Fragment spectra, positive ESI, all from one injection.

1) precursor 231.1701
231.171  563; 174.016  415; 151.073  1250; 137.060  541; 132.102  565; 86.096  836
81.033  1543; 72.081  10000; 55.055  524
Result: Ion C11H23N2O3+, likely [M+H]+ of C11H22N2O3; structure open. Likely class: Carboxylic acids and derivatives. RT = 62 s.
Structure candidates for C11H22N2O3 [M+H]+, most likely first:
Valylleucine, CC(C)CC(NC(=O)C(N)C(C)C)C(=O)O 0.14
ValylIsoleucine, CCC(C)C(NC(=O)C(N)C(C)C)C(=O)O 0.06
not listed 0.80
Peaks:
55.055: C4H7+
72.081: C4H10N+
81.033: C5H5O+
86.096: C5H12N+
132.102: C6H14NO2+ (loss of C5H9NO)
231.171: C11H23N2O3+ precursor

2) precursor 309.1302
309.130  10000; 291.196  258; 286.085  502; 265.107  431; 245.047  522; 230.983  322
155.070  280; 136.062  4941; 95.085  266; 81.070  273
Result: Best ion formula, uncertain: C14H22NaO6+. Another ion of the same compound would help confirm this. RT = 63 s

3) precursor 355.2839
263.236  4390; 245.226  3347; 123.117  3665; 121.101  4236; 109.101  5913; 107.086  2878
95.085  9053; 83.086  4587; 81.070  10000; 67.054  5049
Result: Ion C21H39O4+, likely [M+H]+ of C21H38O4; structure open. RT = 63 s.
Peaks:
67.054: C5H7+
81.070: C6H9+
83.086: C6H11+
95.085: C7H11+
107.086: C8H11+
109.101: C8H13+
121.101: C9H13+
123.117: C9H15+
245.226: C18H29+
263.236: C18H31O+ (loss of C3H8O3)

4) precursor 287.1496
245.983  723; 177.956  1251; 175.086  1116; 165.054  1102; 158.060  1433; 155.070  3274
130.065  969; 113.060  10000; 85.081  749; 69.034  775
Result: [M+H]+ of C14H22O6; best candidate, uncertain: C=C(C)C(=O)OCCOCCOCCOC(=O)C(=C)C. RT = 64 s.
Structure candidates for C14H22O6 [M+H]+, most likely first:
C=C(C)C(=O)OCCOCCOCCOC(=O)C(=C)C 0.66
not listed 0.34
Peaks:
69.034: C4H5O+
113.060: C6H9O2+
155.070: C8H11O3+

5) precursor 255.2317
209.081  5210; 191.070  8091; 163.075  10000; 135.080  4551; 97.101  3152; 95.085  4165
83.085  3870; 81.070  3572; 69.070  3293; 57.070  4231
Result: The ion is C16H31O2+. RT = 65 s.
Peaks:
57.070: C4H9+
69.070: C5H9+
81.070: C6H9+
83.085: C6H11+
95.085: C7H11+
97.101: C7H13+

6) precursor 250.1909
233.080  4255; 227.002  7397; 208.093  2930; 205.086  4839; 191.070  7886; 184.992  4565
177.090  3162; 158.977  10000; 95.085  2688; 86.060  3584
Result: Low-mass fragments fit 95.085 C7H11+, 86.060 C4H8NO+. RT = 66 s

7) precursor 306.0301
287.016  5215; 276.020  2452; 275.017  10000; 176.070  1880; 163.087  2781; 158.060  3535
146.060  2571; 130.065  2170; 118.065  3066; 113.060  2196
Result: No annotation. RT = 66 s

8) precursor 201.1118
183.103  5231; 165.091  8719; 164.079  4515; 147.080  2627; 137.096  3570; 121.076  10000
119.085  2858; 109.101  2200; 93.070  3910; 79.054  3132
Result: Ion C10H17O4+, likely [M+H]+ of C10H16O4; structure open. This scan alone may not settle the call. RT = 67 s.
Peaks:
79.054: C6H7+
93.070: C7H9+
109.101: C8H13+ (loss of C2H4O4)
119.085: C9H11+ (loss of CH6O4)
137.096: C9H13O+ (loss of CH2O2 + H2O)
147.080: C10H11O+ (loss of 3 H2O)
165.091: C10H13O2+ (loss of 2 H2O)

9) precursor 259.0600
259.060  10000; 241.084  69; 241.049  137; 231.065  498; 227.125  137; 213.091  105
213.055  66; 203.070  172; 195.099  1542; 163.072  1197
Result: The ion is C14H11O5+. This scan alone may not settle the call. RT = 67 s

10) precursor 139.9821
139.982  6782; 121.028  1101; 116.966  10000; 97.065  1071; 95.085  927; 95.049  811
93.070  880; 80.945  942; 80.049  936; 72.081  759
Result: No annotation. RT = 67 s

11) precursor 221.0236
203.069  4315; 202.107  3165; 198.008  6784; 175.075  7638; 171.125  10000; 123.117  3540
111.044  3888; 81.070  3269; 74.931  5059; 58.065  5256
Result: Likely calcium adduct ion: CaC5H12N3O2Cl+. RT = 69 s

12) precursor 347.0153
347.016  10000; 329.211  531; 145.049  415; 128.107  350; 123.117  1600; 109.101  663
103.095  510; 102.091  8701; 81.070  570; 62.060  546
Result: Low-mass fragments fit 123.117 C9H15+, 109.101 C8H13+, 102.091 C5H12NO+, 81.070 C6H9+, 62.060 C2H8NO+. Formula candidates: C13H17BrClN2O2+ (66% of fragment height). RT = 70 s

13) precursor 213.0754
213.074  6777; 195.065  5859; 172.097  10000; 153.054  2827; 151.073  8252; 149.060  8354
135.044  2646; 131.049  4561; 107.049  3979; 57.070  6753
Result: Mass differences fit H2O to 195.065, C2H4O2 to 153.054, CH2O2 + H2O to 149.060. Low-mass fragments fit 153.054 C8H9O3+, 107.049 C7H7O+, 57.070 C4H9+. RT = 70 s

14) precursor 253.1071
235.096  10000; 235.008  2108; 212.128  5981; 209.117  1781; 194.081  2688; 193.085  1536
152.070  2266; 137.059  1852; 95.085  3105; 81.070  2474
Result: Mass differences fit H2O to 235.096, CO2 to 209.117, C2H4O2 to 193.085. Low-mass fragments fit 95.085 C7H11+, 81.070 C6H9+. RT = 70 s

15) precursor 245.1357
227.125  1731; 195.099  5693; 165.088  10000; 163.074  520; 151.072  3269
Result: Best ion formula, uncertain: C8H17N6O3+. RT = 72 s.
Structure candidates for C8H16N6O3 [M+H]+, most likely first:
COCNc1nc(NCO)nc(NCOC)n1 0.30
COCN(COC)c1nc(N)nc(NCO)n1 0.18
not listed 0.52
Peaks:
165.088: C6H9N6+ (loss of C2H8O3)
195.099: C7H11N6O+ (loss of CH6O2)
227.125: C8H15N6O2+ (loss of H2O)

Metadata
Organism or sample type: Alternaria
MS platform: Q Exactive
Preparation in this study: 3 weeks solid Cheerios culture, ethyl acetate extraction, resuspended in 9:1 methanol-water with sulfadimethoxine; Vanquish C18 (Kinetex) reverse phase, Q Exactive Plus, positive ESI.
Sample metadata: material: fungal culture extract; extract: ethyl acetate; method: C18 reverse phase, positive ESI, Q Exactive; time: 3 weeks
Project: Chemical and Genetic Fungal Diversity
Repository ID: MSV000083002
